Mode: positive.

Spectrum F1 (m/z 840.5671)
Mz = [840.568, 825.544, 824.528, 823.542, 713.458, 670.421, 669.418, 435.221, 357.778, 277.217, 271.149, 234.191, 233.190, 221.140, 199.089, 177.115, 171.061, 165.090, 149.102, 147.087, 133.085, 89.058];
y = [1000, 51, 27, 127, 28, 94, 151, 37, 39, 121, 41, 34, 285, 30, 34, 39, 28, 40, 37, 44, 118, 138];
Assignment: Ion C42H82NO15+, likely [M+NH4]+ of C42H78O15; structure open. A better scan would help confirm this. Eluted at 12.7 min.
Structure candidates for C42H78O15 [M+NH4]+, most likely first: Triton X-100.14, CC(C)(C)CC(C)(C)c1ccc(OCCOCCOCCOCCOCCOCCOCCOCCOCCOCCOCCOCCOCCOCCO)cc1 0.30; CCCCCCCCc1ccc(OCCOCCOCCOCCOCCOCCOCCOCCOCCOCCOCCOCCOCCOCCO)cc1 0.09; not listed 0.61
Peak assignments: 840.568 C42H82NO15+ precursor; 824.528 C41H78NO15+ loss of CH4; 823.542 C42H79O15+ loss of NH3; 435.221 C20H35O10+; 277.217 C18H29O2+; 271.149 C21H19+

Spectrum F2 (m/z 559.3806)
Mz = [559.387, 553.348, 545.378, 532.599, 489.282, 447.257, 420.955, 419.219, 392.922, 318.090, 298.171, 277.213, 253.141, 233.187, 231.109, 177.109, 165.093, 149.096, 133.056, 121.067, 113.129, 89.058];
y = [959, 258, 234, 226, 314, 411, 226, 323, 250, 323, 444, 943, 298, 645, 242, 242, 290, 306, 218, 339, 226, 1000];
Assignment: Ion formula probably C30H55O9+. A better scan would help confirm this. Some main peaks are unassigned, so the spectrum may be mixed. Eluted at 12.8 min.

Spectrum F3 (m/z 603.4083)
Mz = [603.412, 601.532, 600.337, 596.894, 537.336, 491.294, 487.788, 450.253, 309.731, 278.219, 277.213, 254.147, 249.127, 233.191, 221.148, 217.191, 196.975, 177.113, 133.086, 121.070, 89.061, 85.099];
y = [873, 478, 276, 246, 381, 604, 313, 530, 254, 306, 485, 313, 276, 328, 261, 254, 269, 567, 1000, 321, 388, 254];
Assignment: Ion formula probably C32H59O10+. A better scan would help confirm this. Eluted at 12.8 min.

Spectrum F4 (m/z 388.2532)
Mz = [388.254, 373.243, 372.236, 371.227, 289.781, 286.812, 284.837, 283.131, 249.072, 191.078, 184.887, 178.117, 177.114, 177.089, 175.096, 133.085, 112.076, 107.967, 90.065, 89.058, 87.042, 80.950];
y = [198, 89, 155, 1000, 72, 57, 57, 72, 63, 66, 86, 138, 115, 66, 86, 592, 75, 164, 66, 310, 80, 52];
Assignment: [M+NH4]+ of C16H34O9, probably Octaethylene glycol, OCCOCCOCCOCCOCCOCCOCCOCCO. A better scan would help confirm this. Eluted at 12.8 min.
Structure candidates for C16H34O9 [M+NH4]+, most likely first: Octaethylene glycol, OCCOCCOCCOCCOCCOCCOCCOCCO 0.84; not listed 0.16
Peak assignments: 388.254 C16H38NO9+ precursor; 371.227 C16H35O9+ loss of NH3; 177.089 C11H13O2+; 175.096 C8H15O4+

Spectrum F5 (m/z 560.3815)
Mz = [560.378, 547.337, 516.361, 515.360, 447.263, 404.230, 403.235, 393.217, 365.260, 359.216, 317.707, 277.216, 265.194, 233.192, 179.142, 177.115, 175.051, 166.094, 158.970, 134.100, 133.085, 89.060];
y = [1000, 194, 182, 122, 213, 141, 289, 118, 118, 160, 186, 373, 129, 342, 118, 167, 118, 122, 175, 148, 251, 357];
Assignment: Ion formula probably C30H55O9+. What was isolated is the M+1 isotope of that ion. Eluted at 12.8 min.

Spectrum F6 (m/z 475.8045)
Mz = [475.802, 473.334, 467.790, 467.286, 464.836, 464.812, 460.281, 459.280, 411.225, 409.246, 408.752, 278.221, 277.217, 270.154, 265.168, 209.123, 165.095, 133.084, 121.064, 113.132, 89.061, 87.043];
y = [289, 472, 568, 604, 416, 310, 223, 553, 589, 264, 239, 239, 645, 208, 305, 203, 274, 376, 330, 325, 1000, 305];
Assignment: Low-mass fragments fit 113.132 C8H17+, 87.043 C4H7O2+. Eluted at 12.8 min.

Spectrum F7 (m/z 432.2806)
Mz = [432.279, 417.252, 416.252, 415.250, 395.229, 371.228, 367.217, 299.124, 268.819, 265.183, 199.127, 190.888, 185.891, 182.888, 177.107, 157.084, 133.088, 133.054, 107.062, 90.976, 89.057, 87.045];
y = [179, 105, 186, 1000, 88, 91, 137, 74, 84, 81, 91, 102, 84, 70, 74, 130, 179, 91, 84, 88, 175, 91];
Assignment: [M+NH4]+ of C18H38O10, probably Nonaethylene glycol, OCCOCCOCCOCCOCCOCCOCCOCCOCCO. A better scan would help confirm this. Eluted at 12.9 min.
Structure candidates for C18H38O10 [M+NH4]+, most likely first: Nonaethylene glycol, OCCOCCOCCOCCOCCOCCOCCOCCOCCO 0.81; not listed 0.19
Peak assignments: 432.279 C18H42NO10+ precursor; 415.250 C18H39O10+ loss of NH3; 371.228 C16H35O9+ loss of C2H7NO; 157.084 C8H13O3+; 87.045 C4H7O2+

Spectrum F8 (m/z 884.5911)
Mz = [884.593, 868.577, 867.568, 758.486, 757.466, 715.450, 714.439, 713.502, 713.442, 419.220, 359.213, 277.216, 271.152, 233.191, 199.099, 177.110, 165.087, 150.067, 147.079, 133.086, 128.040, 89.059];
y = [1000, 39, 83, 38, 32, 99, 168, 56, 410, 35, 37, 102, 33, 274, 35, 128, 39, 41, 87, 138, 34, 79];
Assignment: Mass differences fit NH3 to 867.568. Low-mass fragments fit 89.059 C4H9O2+. Commonly read as 89.059 (polyethylene glycol unit), though other structures fit. Eluted at 12.9 min.

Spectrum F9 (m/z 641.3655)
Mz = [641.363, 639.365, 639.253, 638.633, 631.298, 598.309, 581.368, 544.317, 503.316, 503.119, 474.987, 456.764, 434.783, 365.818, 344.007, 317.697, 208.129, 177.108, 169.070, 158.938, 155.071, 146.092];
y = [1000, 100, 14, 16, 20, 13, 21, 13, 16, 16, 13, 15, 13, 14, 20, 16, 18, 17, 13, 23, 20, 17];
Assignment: Ion formula C32H58KO10+; adduct and structure open. Another ion of the same compound would help confirm this. Eluted at 12.9 min.

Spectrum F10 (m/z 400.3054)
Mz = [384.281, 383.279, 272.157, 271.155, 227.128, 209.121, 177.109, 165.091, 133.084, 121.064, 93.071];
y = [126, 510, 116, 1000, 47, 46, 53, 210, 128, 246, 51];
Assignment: Tentatively Triton X-45(n=4), CC(C)(C)CC(C)(C)c1ccc(OCCOCCOCCOCCO)cc1 (C22H38O5, [M+NH4]+). Eluted at 12.9 min.
Structure candidates for C22H38O5 [M+NH4]+, most likely first: Triton X-45(n=4), CC(C)(C)CC(C)(C)c1ccc(OCCOCCOCCOCCO)cc1 0.67; CCCCCC(C)(C)c1ccc(OCCOCCOCCOCCO)cc1 0.03; not listed 0.30
Peak assignments: 383.279 C22H39O5+ loss of NH3; 271.155 C14H23O5+; 227.128 C12H19O4+; 121.064 C8H9O+; 93.071 C7H9+

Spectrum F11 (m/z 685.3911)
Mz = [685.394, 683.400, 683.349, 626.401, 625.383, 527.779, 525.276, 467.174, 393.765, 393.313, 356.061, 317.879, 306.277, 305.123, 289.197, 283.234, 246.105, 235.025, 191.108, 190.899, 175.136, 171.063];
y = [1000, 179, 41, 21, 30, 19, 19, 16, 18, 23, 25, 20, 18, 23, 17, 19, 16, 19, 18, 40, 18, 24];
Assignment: Ion formula probably C34H62KO11+. Another ion of the same compound would help confirm this. Eluted at 12.9 min.

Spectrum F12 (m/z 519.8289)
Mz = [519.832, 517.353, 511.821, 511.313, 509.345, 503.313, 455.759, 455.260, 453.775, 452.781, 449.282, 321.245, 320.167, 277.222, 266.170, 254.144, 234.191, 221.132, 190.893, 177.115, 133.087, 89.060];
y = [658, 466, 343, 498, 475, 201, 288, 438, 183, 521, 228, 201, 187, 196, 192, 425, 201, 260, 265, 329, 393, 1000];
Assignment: Low-mass fragments fit 89.060 C4H9O2+. Commonly read as 89.060 (polyethylene glycol unit), though other structures fit. Eluted at 12.9 min.

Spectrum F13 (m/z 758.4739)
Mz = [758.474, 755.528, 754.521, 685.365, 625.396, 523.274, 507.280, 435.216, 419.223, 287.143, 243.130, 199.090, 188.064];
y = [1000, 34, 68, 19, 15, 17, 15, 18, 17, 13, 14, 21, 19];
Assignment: Ion formula C32H72NO18+; adduct and structure open. Another ion of the same compound would help confirm this. Eluted at 12.9 min.

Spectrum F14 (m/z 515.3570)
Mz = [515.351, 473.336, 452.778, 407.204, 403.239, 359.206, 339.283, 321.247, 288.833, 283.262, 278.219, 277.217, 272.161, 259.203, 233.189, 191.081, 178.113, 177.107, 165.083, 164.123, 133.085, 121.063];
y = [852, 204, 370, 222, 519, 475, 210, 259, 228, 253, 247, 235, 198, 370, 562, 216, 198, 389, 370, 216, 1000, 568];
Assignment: Ion formula probably C28H51O8+. A better scan would help confirm this. Some main peaks are unassigned, so the spectrum may be mixed. Eluted at 13.0 min.

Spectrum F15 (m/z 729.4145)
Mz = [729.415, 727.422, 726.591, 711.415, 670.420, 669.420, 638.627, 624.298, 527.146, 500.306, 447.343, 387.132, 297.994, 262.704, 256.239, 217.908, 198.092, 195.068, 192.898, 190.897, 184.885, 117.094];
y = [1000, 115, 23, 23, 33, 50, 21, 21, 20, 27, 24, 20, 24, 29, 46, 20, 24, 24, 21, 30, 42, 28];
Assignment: Ion formula probably C39H62NaO11+. A better scan would help confirm this. Eluted at 13.0 min.

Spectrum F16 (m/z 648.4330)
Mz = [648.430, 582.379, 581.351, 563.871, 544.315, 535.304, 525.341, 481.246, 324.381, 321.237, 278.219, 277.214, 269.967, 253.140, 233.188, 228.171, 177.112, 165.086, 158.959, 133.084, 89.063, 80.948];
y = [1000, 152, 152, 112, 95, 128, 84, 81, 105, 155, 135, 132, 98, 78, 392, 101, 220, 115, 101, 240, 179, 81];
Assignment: Ion formula probably C34H63O11+. What was isolated is the M+1 isotope of that ion. Eluted at 13.0 min.

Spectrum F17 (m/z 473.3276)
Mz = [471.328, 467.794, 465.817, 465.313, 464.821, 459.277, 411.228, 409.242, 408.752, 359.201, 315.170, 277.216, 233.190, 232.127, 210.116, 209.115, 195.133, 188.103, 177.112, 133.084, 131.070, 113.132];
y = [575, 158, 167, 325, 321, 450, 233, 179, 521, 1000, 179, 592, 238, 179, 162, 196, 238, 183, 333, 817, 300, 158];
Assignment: Ion formula probably C26H47O7+. What was isolated is the M+2 isotope of that ion. Eluted at 13.0 min.

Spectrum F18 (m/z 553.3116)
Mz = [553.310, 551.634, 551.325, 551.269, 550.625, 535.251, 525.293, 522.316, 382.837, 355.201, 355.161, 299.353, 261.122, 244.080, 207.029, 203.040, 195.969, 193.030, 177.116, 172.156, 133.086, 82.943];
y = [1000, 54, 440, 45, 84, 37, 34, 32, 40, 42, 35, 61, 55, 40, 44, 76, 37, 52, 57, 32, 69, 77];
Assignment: Ion formula probably C28H50KO8+. Another ion of the same compound would help confirm this. Eluted at 13.1 min.

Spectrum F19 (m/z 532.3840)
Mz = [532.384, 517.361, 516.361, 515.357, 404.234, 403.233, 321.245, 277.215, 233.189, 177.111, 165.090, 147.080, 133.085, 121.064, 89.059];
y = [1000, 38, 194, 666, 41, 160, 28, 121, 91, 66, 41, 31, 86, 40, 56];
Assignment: [M+NH4]+ of C28H50O8, probably CC(C)(C)CC(C)(C)c1ccc(OCCOCCOCCOCCOCCOCCOCCO)cc1. Class: Benzene and substituted derivatives. Eluted at 13.1 min.
Structure candidates for C28H50O8 [M+NH4]+, most likely first: CC(C)(C)CC(C)(C)c1ccc(OCCOCCOCCOCCOCCOCCOCCO)cc1 0.76; CCCCCC(C)(C)c1ccc(OCCOCCOCCOCCOCCOCCOCCO)cc1 0.04; not listed 0.20
Peak assignments: 532.384 C28H54NO8+ precursor; 515.357 C28H51O8+ loss of NH3; 403.233 C20H35O8+; 277.215 C18H29O2+; 147.080 C10H11O+; 121.064 C8H9O+

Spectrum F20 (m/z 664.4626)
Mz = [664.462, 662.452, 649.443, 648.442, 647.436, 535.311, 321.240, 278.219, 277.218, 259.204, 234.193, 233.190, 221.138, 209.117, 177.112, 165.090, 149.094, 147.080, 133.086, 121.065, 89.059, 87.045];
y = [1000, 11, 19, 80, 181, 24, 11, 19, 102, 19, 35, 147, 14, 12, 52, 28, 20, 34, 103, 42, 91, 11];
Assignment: Tentatively Oxtoxynol-10, CC(C)(C)CC(C)(C)c1ccc(OCCOCCOCCOCCOCCOCCOCCOCCOCCOCCO)cc1 (C34H62O11, [M+NH4]+). Eluted at 13.1 min.
Structure candidates for C34H62O11 [M+NH4]+, most likely first: Oxtoxynol-10, CC(C)(C)CC(C)(C)c1ccc(OCCOCCOCCOCCOCCOCCOCCOCCOCCOCCO)cc1 0.60; CCCCCCCCc1ccc(OCCOCCOCCOCCOCCOCCOCCOCCOCCOCCO)cc1 0.10; CCCCCC(C)(C)c1ccc(OCCOCCOCCOCCOCCOCCOCCOCCOCCOCCO)cc1 0.04; not listed 0.26
Peak assignments: 664.462 C34H66NO11+ precursor; 647.436 C34H63O11+ loss of NH3; 535.311 C26H47O11+; 321.240 C20H33O3+; 259.204 C18H27O+; 221.138 C10H21O5+; 209.117 C12H17O3+; 147.080 C10H11O+; 121.065 C8H9O+; 89.059 C4H9O2+; 87.045 C4H7O2+

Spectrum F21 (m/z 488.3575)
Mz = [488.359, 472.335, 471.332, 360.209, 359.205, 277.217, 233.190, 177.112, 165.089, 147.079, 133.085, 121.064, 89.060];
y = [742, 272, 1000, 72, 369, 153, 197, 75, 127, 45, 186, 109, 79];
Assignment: [M+NH4]+ of C26H46O7, probably CC(C)(C)CC(C)(C)c1ccc(OCCOCCOCCOCCOCCOCCO)cc1. Eluted at 13.1 min.
Structure candidates for C26H46O7 [M+NH4]+, most likely first: CC(C)(C)CC(C)(C)c1ccc(OCCOCCOCCOCCOCCOCCO)cc1 0.77; not listed 0.23
Peak assignments: 488.359 C26H50NO7+ precursor; 471.332 C26H47O7+ loss of NH3; 359.205 C18H31O7+; 147.079 C10H11O+; 121.064 C8H9O+

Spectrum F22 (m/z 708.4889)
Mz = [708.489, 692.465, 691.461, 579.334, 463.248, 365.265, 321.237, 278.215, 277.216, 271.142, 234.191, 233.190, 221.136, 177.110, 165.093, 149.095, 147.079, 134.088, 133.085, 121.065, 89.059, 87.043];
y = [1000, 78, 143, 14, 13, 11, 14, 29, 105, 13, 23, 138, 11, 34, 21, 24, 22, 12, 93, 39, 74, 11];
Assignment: Tentatively Octoxynol-11, CC(C)(C)CC(C)(C)c1ccc(OCCOCCOCCOCCOCCOCCOCCOCCOCCOCCOCCO)cc1 (C36H66O12, [M+NH4]+). Eluted at 13.1 min.
Structure candidates for C36H66O12 [M+NH4]+, most likely first: Octoxynol-11, CC(C)(C)CC(C)(C)c1ccc(OCCOCCOCCOCCOCCOCCOCCOCCOCCOCCOCCO)cc1 0.51; CCCCCCCCc1ccc(OCCOCCOCCOCCOCCOCCOCCOCCOCCOCCOCCO)cc1 0.11; not listed 0.38
Peak assignments: 708.489 C36H70NO12+ precursor; 691.461 C36H67O12+ loss of NH3; 579.334 C28H51O12+; 463.248 C22H39O10+; 365.265 C22H37O4+; 277.216 C18H29O2+; 221.136 C10H21O5+; 149.095 C10H13O+; 147.079 C10H11O+; 121.065 C8H9O+; 89.059 C4H9O2+; 87.043 C4H7O2+

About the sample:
MS platform: maXis 4G
Run type: blank
Project: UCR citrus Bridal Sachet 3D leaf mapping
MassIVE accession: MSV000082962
